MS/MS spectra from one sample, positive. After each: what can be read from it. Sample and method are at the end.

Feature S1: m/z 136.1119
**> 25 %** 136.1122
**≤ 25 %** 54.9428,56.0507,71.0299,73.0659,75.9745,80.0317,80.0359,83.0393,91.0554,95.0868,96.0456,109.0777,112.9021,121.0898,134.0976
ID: Composition C9H14N+; not identified further. tR 590 s.

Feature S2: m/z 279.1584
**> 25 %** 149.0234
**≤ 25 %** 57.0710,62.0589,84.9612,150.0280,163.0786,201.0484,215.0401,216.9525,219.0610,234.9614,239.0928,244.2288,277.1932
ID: Ion C16H23O4+, likely [M+H]+ of C16H22O4; structure open. Class: Benzene and substituted derivatives. Confidence 0.83. tR 590 s.
Possible structures for C16H22O4 [M+H]+ (probability): Dibutyl phthalate, CCCCOC(=O)c1ccccc1C(=O)OCCCC, p=30%; Diisobutyl phthalate, CC(C)COC(=O)c1ccccc1C(=O)OCC(C)C, p=5%; other, p=65%
Assigned peaks: 149.0234 C8H5O3+; 57.0710 C4H9+

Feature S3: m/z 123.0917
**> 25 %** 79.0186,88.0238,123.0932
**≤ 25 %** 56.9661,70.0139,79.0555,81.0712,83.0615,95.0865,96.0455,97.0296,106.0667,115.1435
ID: Tentative composition C7H11N2+. The call may need more than this one scan. tR 591 s.

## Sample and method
Source given for the study: Law enforcement seizures, Powder
Preparation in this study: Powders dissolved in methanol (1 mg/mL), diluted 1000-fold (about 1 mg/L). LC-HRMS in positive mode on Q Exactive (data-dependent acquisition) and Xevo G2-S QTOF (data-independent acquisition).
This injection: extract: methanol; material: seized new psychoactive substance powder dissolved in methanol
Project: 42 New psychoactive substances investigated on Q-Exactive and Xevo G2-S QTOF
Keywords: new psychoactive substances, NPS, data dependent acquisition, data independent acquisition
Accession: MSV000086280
